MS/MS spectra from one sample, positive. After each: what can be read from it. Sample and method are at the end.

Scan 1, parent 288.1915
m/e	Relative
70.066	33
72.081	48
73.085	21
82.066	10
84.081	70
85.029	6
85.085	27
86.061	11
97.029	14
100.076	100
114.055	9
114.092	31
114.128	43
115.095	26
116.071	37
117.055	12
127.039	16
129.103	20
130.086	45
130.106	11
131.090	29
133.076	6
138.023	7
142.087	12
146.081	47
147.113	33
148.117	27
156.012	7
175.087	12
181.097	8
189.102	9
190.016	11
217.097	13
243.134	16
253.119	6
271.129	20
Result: C13H26N3O4+; most likely C13H25N3O4 as [M+H]+. No structure assigned. Confidence 0.85. tR 158 s.
Annotated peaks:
- 70.066 C4H8N+
- 72.081 C4H10N+
- 82.066 C5H8N+
- 84.081 C5H10N+
- 85.029 C4H5O2+
- 86.061 C4H8NO+
- 97.029 C5H5O2+ loss of C8H21N3O2
- 100.076 C5H10NO+ loss of C8H16N2O3
- 114.055 C5H8NO2+ loss of C8H18N2O2
- 114.092 C6H12NO+ loss of C7H14N2O3
- 114.128 C7H16N+ loss of C6H10N2O4
- 116.071 C5H10NO2+ loss of C8H16N2O2
- 117.055 C5H9O3+ loss of C8H17N3O
- 127.039 C6H7O3+ loss of C7H19N3O
- 129.103 C6H13N2O+ loss of C7H13NO3
- 130.086 C6H12NO2+ loss of C7H14N2O2
- 133.076 C8H9N2+ loss of C5H17NO4
- 142.087 C7H12NO2+ loss of C6H14N2O2
- 146.081 C6H12NO3+ loss of C7H14N2O
- 147.113 C6H15N2O2+ loss of C7H11NO2
- 175.087 C10H11N2O+ loss of C3H15NO3
- 189.102 C11H13N2O+ loss of C2H13NO3
- 243.134 C11H19N2O4+ loss of C2H7N

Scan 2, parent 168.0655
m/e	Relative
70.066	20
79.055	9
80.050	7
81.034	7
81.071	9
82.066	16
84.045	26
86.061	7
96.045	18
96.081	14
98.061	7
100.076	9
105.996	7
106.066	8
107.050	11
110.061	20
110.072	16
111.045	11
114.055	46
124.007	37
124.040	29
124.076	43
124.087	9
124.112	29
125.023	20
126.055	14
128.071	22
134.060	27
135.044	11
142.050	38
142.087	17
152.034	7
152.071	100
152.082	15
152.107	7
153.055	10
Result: Ion formula C8H10NO3+; adduct and structure open. Confidence 0.99. tR 159 s.
Annotated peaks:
- 70.066 C4H8N+ loss of C4H2O3
- 79.055 C6H7+ loss of C2H3NO3
- 80.050 C5H6N+ loss of C3H4O3
- 81.034 C5H5O+ loss of C3H5NO2
- 81.071 C6H9+ loss of C2HNO3
- 82.066 C5H8N+ loss of C3H2O3
- 84.045 C4H6NO+ loss of C4H4O2
- 86.061 C4H8NO+ loss of C4H2O2
- 96.045 C5H6NO+ loss of C3H4O2
- 96.081 C6H10N+ loss of C2O3
- 98.061 C5H8NO+ loss of C3H2O2
- 106.066 C7H8N+ loss of CH2O3
- 107.050 C7H7O+ loss of CH3NO2
- 110.061 C6H8NO+ loss of C2H2O2
- 111.045 C6H7O2+ loss of C2H3NO
- 114.055 C5H8NO2+ loss of C3H2O
- 124.040 C6H6NO2+ loss of C2H4O
- 124.076 C7H10NO+ loss of CO2
- 125.023 C6H5O3+ loss of C2H5N
- 126.055 C6H8NO2+ loss of C2H2O
- 142.050 C6H8NO3+ loss of C2H2
- 152.034 C7H6NO3+ loss of CH4

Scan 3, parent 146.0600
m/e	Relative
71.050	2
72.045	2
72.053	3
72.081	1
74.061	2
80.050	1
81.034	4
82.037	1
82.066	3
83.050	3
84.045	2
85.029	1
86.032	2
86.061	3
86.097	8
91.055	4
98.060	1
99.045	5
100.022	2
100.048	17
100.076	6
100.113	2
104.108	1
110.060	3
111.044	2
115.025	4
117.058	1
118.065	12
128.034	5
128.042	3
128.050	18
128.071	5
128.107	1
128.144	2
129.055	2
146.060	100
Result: Ion formula C9H8NO+; adduct and structure open. tR 161 s.

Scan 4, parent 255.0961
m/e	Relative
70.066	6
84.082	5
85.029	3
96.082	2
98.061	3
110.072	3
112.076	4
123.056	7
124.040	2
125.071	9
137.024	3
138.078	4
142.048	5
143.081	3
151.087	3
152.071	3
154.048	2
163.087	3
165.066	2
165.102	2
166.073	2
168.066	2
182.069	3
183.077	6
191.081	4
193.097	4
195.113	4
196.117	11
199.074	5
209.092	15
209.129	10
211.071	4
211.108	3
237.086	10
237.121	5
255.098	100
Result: Mass differences fit H2O to 237.086, CO2 to 211.108, CH2O2 + H2O to 191.081. Small ions: 168.066 C8H10NO3+, 166.073 C6H8N5O+, 165.102 C9H13N2O+, 152.071 C8H10NO2+, 151.087 C8H11N2O+, 143.081 C6H11N2O2+, 138.078 C5H8N5+, 125.071 C6H9N2O+, 124.040 C6H6NO2+, 112.076 C6H10NO+, 110.072 C5H8N3+, 98.061 C5H8NO+, 85.029 C4H5O2+, 84.082 C5H10N+, 70.066 C4H8N+. Commonly read as 110.072 (histidine immonium), 84.082 (lysine or pipecolate immonium), 70.066 (proline immonium), though other structures fit. tR 161 s.

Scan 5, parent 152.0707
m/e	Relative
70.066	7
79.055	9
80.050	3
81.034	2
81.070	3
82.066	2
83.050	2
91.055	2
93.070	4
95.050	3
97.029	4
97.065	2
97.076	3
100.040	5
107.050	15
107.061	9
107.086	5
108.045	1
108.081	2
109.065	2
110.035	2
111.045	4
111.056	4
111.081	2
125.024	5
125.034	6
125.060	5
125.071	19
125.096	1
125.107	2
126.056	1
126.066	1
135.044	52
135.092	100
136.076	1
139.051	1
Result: Ion formula probably C8H10NO2+. Some main peaks are unassigned, so the spectrum may be mixed. tR 161 s.

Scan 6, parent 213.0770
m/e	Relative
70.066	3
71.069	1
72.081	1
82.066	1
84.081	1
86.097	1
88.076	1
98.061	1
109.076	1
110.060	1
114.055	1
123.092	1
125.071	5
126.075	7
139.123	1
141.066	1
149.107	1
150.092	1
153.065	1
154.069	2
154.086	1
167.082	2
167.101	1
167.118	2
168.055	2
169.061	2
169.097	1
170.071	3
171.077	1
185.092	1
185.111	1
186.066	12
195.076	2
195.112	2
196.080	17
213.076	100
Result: Mass differences fit HCN to 186.066, HNCO to 170.071, CH3NO to 168.055. Small ions: 123.092 C7H11N2+, 110.060 C6H8NO+, 70.066 C4H8N+. Commonly read as 70.066 (proline immonium), though other structures fit. tR 162 s.

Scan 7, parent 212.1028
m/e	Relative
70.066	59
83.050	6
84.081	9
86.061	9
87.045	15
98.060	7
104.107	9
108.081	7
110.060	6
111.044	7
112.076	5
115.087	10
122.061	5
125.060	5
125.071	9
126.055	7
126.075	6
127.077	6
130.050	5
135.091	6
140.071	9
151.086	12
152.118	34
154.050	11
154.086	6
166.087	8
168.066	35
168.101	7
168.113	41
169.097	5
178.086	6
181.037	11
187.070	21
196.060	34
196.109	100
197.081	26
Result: C9H14N3O3+; most likely C9H13N3O3 as [M+H]+. No structure assigned. This scan alone may not settle the call. Confidence 0.76. tR 162 s.
Annotated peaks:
- 70.066 C4H8N+ loss of C5H6N2O3
- 83.050 C5H7O+ loss of C4H7N3O2
- 84.081 C5H10N+ loss of C4H4N2O3
- 86.061 C4H8NO+ loss of C5H6N2O2
- 87.045 C4H7O2+ loss of C5H7N3O
- 98.060 C5H8NO+ loss of C4H6N2O2
- 108.081 C7H10N+ loss of C2H4N2O3
- 110.060 C6H8NO+ loss of C3H6N2O2
- 111.044 C6H7O2+ loss of C3H7N3O
- 112.076 C6H10NO+ loss of C3H4N2O2
- 115.087 C5H11N2O+ loss of C4H3NO2
- 122.061 C7H8NO+ loss of C2H6N2O2
- 125.060 C7H9O2+ loss of C2H5N3O
- 125.071 C6H9N2O+ loss of C3H5NO2
- 126.055 C6H8NO2+ loss of C3H6N2O
- 130.050 C5H8NO3+ loss of C4H6N2
- 135.091 C8H11N2+ loss of CH3NO3
- 140.071 C7H10NO2+ loss of C2H4N2O
- 151.086 C8H11N2O+ loss of CH3NO2
- 154.050 C7H8NO3+ loss of C2H6N2
- 154.086 C8H12NO2+ loss of CH2N2O
- 168.066 C8H10NO3+ loss of CH4N2
- 168.113 C8H14N3O+ loss of CO2
- 169.097 C8H13N2O2+ loss of HNCO
- 197.081 C8H11N3O3+•

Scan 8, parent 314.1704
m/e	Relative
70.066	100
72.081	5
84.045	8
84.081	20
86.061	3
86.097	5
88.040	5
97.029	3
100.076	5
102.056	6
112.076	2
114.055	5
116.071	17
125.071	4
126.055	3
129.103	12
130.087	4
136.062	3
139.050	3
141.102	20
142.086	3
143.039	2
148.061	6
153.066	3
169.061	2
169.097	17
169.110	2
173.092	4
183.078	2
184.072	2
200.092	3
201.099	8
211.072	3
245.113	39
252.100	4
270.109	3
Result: Ion formula probably C14H24N3O5+. The call may need more than this one scan. Confidence 0.54. tR 163 s.
Annotated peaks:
- 70.066 C4H8N+
- 72.081 C4H10N+
- 84.045 C4H6NO+
- 84.081 C5H10N+
- 86.097 C5H12N+
- 88.040 C3H6NO2+
- 100.076 C5H10NO+
- 102.056 C4H8NO2+
- 114.055 C5H8NO2+
- 116.071 C5H10NO2+ loss of C9H14N2O3
- 129.103 C6H13N2O+ loss of C8H11NO4
- 141.102 C7H13N2O+ loss of C7H11NO4
- 148.061 C5H10NO4+ loss of C9H14N2O
- 169.097 C8H13N2O2+ loss of C6H11NO3
- 245.113 C10H17N2O5+ loss of C4H7N

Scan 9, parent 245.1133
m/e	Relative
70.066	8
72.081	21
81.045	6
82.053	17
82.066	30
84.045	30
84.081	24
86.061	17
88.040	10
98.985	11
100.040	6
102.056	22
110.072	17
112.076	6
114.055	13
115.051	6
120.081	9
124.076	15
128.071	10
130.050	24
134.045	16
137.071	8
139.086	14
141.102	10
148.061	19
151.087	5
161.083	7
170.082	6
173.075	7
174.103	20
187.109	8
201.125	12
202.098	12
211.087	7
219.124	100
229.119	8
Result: C10H17N2O5+; most likely C10H16N2O5 as [M+H]+. No structure assigned. This scan alone may not settle the call. Confidence 0.78. tR 164 s.
Annotated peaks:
- 70.066 C4H8N+ loss of C6H9NO5
- 72.081 C4H10N+ loss of C6H7NO5
- 81.045 C4H5N2+ loss of C6H12O5
- 82.066 C5H8N+ loss of C5H9NO5
- 84.045 C4H6NO+ loss of C6H11NO4
- 84.081 C5H10N+ loss of C5H7NO5
- 86.061 C4H8NO+ loss of C6H9NO4
- 88.040 C3H6NO2+ loss of C7H11NO3
- 100.040 C4H6NO2+ loss of C6H11NO3
- 102.056 C4H8NO2+ loss of C6H9NO3
- 112.076 C6H10NO+ loss of C4H7NO4
- 114.055 C5H8NO2+ loss of C5H9NO3
- 115.051 C4H7N2O2+ loss of C6H10O3
- 120.081 C8H10N+ loss of C2H7NO5
- 124.076 C7H10NO+ loss of C3H7NO4
- 128.071 C6H10NO2+ loss of C4H7NO3
- 130.050 C5H8NO3+ loss of C5H9NO2
- 134.045 C4H8NO4+ loss of C6H9NO
- 137.071 C7H9N2O+ loss of C3H8O4
- 139.086 C7H11N2O+ loss of C3H6O4
- 141.102 C7H13N2O+ loss of C3H4O4
- 148.061 C5H10NO4+ loss of C5H7NO
- 151.087 C8H11N2O+ loss of C2H6O4
- 170.082 C8H12NO3+ loss of C2H5NO2
- 187.109 C8H15N2O3+ loss of C2H2O2

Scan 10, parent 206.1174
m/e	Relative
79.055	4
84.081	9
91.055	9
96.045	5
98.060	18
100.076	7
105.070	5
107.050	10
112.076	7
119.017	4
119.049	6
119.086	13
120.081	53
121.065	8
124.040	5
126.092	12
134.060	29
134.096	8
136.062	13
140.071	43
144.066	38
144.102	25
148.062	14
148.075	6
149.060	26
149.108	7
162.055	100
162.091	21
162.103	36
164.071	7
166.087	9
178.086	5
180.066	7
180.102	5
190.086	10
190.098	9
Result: Ion formula probably C12H16NO2+. Confidence 0.77. tR 166 s.
Annotated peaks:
- 79.055 C6H7+ loss of C6H9NO2
- 84.081 C5H10N+ loss of C7H6O2
- 91.055 C7H7+ loss of C5H9NO2
- 96.045 C5H6NO+ loss of C7H10O
- 98.060 C5H8NO+ loss of C7H8O
- 100.076 C5H10NO+ loss of C7H6O
- 105.070 C8H9+ loss of C4H7NO2
- 107.050 C7H7O+ loss of C5H9NO
- 112.076 C6H10NO+ loss of C6H6O
- 119.049 C8H7O+ loss of C4H9NO
- 119.086 C9H11+ loss of C3H5NO2
- 120.081 C8H10N+ loss of C4H6O2
- 121.065 C8H9O+ loss of C4H7NO
- 124.040 C6H6NO2+ loss of C6H10
- 126.092 C7H12NO+ loss of C5H4O
- 134.060 C8H8NO+ loss of C4H8O
- 134.096 C9H12N+ loss of C3H4O2
- 140.071 C7H10NO2+ loss of C5H6
- 149.060 C9H9O2+ loss of C3H7N
- 162.055 C9H8NO2+ loss of C3H8
- 162.091 C10H12NO+ loss of C2H4O
- 164.071 C9H10NO2+ loss of C3H6
- 166.087 C9H12NO2+ loss of C3H4
- 178.086 C10H12NO2+ loss of C2H4
- 180.102 C10H14NO2+ loss of C2H2
- 190.086 C11H12NO2+ loss of CH4

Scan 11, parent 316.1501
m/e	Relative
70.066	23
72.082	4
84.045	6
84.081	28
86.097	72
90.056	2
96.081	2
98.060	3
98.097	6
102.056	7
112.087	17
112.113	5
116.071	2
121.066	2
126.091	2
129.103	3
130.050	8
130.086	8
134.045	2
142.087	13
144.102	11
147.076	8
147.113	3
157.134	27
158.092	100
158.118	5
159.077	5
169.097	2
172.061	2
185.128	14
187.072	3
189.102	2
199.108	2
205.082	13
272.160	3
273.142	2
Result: Ion formula probably C13H22N3O6+. Confidence 0.70. tR 167 s.
Annotated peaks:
- 70.066 C4H8N+
- 72.082 C4H10N+
- 84.045 C4H6NO+
- 84.081 C5H10N+
- 86.097 C5H12N+
- 98.097 C6H12N+
- 102.056 C4H8NO2+
- 112.087 C5H10N3+
- 112.113 C7H14N+
- 130.050 C5H8NO3+ loss of C8H14N2O3
- 130.086 C6H12NO2+ loss of C7H10N2O4
- 142.087 C7H12NO2+ loss of C6H10N2O4
- 144.102 C7H14NO2+ loss of C6H8N2O4
- 147.076 C5H11N2O3+ loss of C8H11NO3
- 157.134 C8H17N2O+ loss of C5H5NO5
- 158.092 C6H12N3O2+ loss of C7H10O4
- 158.118 C8H16NO2+ loss of C5H6N2O4
- 159.077 C6H11N2O3+ loss of C7H11NO3
- 185.128 C9H17N2O2+ loss of C4H5NO4
- 205.082 C7H13N2O5+ loss of C6H9NO

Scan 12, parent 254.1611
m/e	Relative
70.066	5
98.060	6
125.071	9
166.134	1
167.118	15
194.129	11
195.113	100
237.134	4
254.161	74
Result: [M+H]+ of C11H19N5O2; a weak lead is Verpacamide A, NC(N)=NCCCC1NC(=O)C2CCCN2C1=O or something close to it. Class: Carboxylic acids and derivatives. Confidence 0.60. tR 168 s.
Chance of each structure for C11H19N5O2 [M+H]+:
- Verpacamide A, NC(N)=NCCCC1NC(=O)C2CCCN2C1=O 0.60
- other 0.40
Annotated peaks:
- 70.066 C4H8N+ loss of C7H12N4O2
- 98.060 C5H8NO+ loss of C6H12N4O
- 125.071 C6H9N2O+ loss of C5H11N3O
- 167.118 C9H15N2O+ loss of C2H5N3O
- 194.129 C10H16N3O+ loss of CH4N2O
- 195.113 C10H15N2O2+ loss of CH5N3
- 237.134 C11H17N4O2+ loss of NH3
- 254.161 precursor

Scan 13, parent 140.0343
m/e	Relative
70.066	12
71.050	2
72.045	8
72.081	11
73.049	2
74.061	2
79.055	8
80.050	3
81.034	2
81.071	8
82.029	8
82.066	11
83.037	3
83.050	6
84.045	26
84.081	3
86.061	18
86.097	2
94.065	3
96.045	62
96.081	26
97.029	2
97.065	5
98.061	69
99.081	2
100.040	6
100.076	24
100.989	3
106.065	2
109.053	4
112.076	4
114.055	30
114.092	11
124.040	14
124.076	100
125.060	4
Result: Ion formula probably C6H6NO3+. The call may need more than this one scan. Some main peaks are unassigned, so the spectrum may be mixed. tR 169 s.

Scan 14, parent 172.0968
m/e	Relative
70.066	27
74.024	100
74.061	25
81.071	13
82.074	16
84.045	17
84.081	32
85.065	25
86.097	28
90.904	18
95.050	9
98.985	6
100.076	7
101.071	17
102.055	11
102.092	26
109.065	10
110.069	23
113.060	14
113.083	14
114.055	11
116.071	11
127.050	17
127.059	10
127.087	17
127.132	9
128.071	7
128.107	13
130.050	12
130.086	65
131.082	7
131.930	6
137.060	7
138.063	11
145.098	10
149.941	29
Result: C8H14NO3+; most likely C8H13NO3 as [M+H]+. No structure assigned. Confidence 0.81. tR 169 s.
Annotated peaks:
- 70.066 C4H8N+ loss of C4H6O3
- 74.024 C2H4NO2+ loss of C6H10O
- 74.061 C3H8NO+ loss of C5H6O2
- 81.071 C6H9+ loss of C2H5NO3
- 84.045 C4H6NO+ loss of C4H8O2
- 84.081 C5H10N+ loss of C3H4O3
- 85.065 C5H9O+ loss of C3H5NO2
- 86.097 C5H12N+ loss of C3H2O3
- 95.050 C6H7O+ loss of C2H7NO2
- 100.076 C5H10NO+ loss of C3H4O2
- 102.055 C4H8NO2+ loss of C4H6O
- 102.092 C5H12NO+ loss of C3H2O2
- 109.065 C7H9O+ loss of CH5NO2
- 113.060 C6H9O2+ loss of C2H5NO
- 114.055 C5H8NO2+ loss of C3H6O
- 116.071 C5H10NO2+ loss of C3H4O
- 128.071 C6H10NO2+ loss of C2H4O
- 128.107 C7H14NO+ loss of CO2
- 130.050 C5H8NO3+ loss of C3H6
- 130.086 C6H12NO2+ loss of C2H2O
- 137.060 C8H9O2+ loss of H2O + NH3

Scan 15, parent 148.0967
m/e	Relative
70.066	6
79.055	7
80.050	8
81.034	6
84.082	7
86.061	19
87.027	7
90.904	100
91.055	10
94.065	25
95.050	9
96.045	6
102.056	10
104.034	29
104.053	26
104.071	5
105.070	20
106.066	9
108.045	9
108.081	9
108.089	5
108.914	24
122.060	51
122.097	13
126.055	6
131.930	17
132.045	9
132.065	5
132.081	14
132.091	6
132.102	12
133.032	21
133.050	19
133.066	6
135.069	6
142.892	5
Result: Ion formula C6H14NO3+; adduct and structure open. Some main peaks are unassigned, so the spectrum may be mixed. tR 169 s.

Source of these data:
Organism: Streptomyces cattleya
MS platform: Q Exactive
Sample: medium: R5A; genotype: wild type; extract: PBS
Dataset: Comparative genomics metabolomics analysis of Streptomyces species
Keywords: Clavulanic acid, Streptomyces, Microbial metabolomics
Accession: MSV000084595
